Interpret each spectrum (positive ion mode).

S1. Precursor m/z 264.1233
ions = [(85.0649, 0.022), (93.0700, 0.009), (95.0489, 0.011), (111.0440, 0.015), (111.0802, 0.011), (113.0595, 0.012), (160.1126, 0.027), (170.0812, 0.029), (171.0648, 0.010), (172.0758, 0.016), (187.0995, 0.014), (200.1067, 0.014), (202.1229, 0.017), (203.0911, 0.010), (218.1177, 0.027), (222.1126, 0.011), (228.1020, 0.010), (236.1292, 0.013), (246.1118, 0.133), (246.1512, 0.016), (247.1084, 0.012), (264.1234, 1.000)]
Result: Likely formula C14H17NO4 ([M+H]+, ion C14H18NO4+). Confidence 0.72. RT 1.9 min.
Assigned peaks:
- 264.1234 C14H18NO4+ (precursor)
- 246.1118 C14H16NO3+ (H2O lost)
- 236.1292 C13H18NO3+ (CO lost)
- 228.1020 C14H14NO2+ (2 H2O lost)
- 222.1126 C12H16NO3+ (C2H2O lost)
- 218.1177 C13H16NO2+ (CH2O2 lost)
- 202.1229 C13H16NO+ (CH2O3 lost)
- 200.1067 C13H14NO+ (CH2O2 + H2O lost)
- 187.0995 C12H13NO+•
- 172.0758 C11H10NO+ (C3H8O3 lost)
- 171.0648 C8H11O4+ (C6H7N lost)
- 170.0812 C8H12NO3+ (C6H6O lost)
- 160.1126 C11H14N+
- 113.0595 C6H9O2+
- 111.0802 C7H11O+
- 111.0440 C6H7O2+
- 95.0489 C6H7O+
- 93.0700 C7H9+
- 85.0649 C5H9O+

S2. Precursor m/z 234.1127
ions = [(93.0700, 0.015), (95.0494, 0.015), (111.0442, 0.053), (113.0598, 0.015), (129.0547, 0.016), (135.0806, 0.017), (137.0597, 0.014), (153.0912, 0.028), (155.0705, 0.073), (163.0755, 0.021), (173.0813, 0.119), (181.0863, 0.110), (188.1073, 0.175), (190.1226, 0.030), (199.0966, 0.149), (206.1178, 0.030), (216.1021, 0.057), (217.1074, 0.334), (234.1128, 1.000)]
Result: Tentative composition C13H16NO3+. RT 2.1 min.

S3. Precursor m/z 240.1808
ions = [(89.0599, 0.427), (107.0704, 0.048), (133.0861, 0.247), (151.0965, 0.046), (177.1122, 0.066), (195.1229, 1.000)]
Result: Likely 3,6,9,12-Tetraoxatetradecan-1-ol, CCOCCOCCOCCOCCO (C10H22O5, [M+NH4]+). Likely class: Organooxygen compounds. Confidence 0.73. RT 1.8 min.
Assigned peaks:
- 195.1229 C8H19O5+ (C2H7N lost)
- 177.1122 C8H17O4+ (C2H9NO lost)
- 151.0965 C6H15O4+ (*OCCOCCOCCO)
- 107.0704 C4H11O3+ (*OCCOCCO)
- 89.0599 C4H9O2+
Structure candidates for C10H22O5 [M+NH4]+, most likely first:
- 3,6,9,12-Tetraoxatetradecan-1-ol, CCOCCOCCOCCOCCO (73%)
- none of these (27%)

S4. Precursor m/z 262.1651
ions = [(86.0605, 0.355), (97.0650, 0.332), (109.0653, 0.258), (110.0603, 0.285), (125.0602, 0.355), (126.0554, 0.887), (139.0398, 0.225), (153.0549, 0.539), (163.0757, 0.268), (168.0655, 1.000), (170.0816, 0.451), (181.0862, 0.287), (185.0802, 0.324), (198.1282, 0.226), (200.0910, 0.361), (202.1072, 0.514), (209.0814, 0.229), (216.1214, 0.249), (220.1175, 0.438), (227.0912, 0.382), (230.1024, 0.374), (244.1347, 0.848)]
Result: Tentative composition C12H24NO5+. This spectrum alone may not be enough to confirm it. Confidence 0.81. RT 2.1 min.
Assigned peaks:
- 220.1175 C9H18NO5+ (C3H6 lost)
- 202.1072 C9H16NO4+ (C3H8O lost)
- 200.0910 C9H14NO4+ (C3H10O lost)
- 185.0802 C9H13O4+ (C3H11NO lost)
- 181.0862 C10H13O3+ (C2H11NO2 lost)
- 163.0757 C10H11O2+ (C2H13NO3 lost)
- 139.0398 C7H7O3+
- 125.0602 C7H9O2+
- 109.0653 C7H9O+
- 97.0650 C6H9O+

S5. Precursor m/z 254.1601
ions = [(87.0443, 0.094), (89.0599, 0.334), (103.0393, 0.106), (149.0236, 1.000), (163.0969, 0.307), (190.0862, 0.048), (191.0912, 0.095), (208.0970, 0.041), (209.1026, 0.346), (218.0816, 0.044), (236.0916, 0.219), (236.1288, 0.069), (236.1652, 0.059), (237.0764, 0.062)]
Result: Tentative composition C10H24NO6+. RT 1.9 min.

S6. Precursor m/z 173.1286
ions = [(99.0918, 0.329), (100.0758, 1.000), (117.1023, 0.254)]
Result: [M+H]+ of C8H16N2O2; best candidate, uncertain: N-[2-(propanoylamino)ethyl]propanamide, CCC(=O)NCCNC(=O)CC. Likely class: Carboxylic acids and derivatives. Confidence 0.53. RT 1.9 min.
Assigned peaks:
- 117.1023 C5H13N2O+ (C3H4O lost)
- 100.0758 C5H10NO+ (C3H7NO lost)
- 99.0918 C5H11N2+ (C3H6O2 lost)
Structure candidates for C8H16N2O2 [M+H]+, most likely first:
- N-[2-(propanoylamino)ethyl]propanamide, CCC(=O)NCCNC(=O)CC (53%)
- none of these (47%)

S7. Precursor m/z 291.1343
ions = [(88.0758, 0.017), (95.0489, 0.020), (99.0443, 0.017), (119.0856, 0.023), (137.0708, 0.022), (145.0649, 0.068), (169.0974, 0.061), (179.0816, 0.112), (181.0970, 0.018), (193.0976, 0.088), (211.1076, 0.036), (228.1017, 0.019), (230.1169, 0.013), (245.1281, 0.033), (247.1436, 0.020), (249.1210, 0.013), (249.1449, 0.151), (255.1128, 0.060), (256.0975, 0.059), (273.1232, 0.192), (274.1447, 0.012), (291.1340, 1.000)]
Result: Likely formula C15H18N2O4 ([M+H]+, ion C15H19N2O4+). Confidence 0.72. RT 1.9 min.
Assigned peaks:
- 291.1340 C15H19N2O4+ (precursor)
- 273.1232 C15H17N2O3+ (H2O lost)
- 256.0975 C15H14NO3+ (H2O + NH3 lost)
- 255.1128 C15H15N2O2+ (2 H2O lost)
- 247.1436 C14H19N2O2+ (CO2 lost)
- 245.1281 C14H17N2O2+ (CH2O2 lost)
- 230.1169 C14H16NO2+ (CH3NO2 lost)
- 228.1017 C14H14NO2+ (CH5NO2 lost)
- 211.1076 C10H15N2O3+ (C5H4O lost)
- 193.0976 C10H13N2O2+ (C5H6O2 lost)
- 181.0970 C9H13N2O2+
- 179.0816 C9H11N2O2+
- 169.0974 C8H13N2O2+
- 145.0649 C10H9O+
- 137.0708 C7H9N2O+
- 119.0856 C9H11+
- 99.0443 C5H7O2+
- 95.0489 C6H7O+
- 88.0758 C4H10NO+

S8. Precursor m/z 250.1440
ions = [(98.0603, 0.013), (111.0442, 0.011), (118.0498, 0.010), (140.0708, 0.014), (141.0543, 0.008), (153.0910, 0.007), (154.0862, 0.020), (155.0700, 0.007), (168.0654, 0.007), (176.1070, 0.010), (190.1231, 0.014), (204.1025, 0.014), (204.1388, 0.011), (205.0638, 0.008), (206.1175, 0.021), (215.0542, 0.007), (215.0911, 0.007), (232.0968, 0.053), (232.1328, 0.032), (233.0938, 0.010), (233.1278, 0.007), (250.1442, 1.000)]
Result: Ion formula C14H20NO3+; adduct and structure open. Confidence 1.00. RT 2.0 min.
Assigned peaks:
- 250.1442 C14H20NO3+ (precursor)
- 232.1328 C14H18NO2+ (H2O lost)
- 206.1175 C12H16NO2+ (C2H4O lost)
- 204.1388 C13H18NO+ (CH2O2 lost)
- 204.1025 C12H14NO2+ (C2H6O lost)
- 190.1231 C12H16NO+ (C2H4O2 lost)
- 176.1070 C11H14NO+ (C3H6O2 lost)
- 168.0654 C8H10NO3+ (C6H10 lost)
- 155.0700 C8H11O3+ (C6H9N lost)
- 154.0862 C8H12NO2+ (C6H8O lost)
- 153.0910 C9H13O2+ (C5H7NO lost)
- 141.0543 C7H9O3+
- 140.0708 C7H10NO2+
- 118.0498 C4H8NO3+
- 111.0442 C6H7O2+
- 98.0603 C5H8NO+

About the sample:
Source given for the study: environmental samples
Acquired on: Q Exactive
Run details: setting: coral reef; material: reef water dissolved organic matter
Project: Moorea2021 Diel PearlJam Recharge
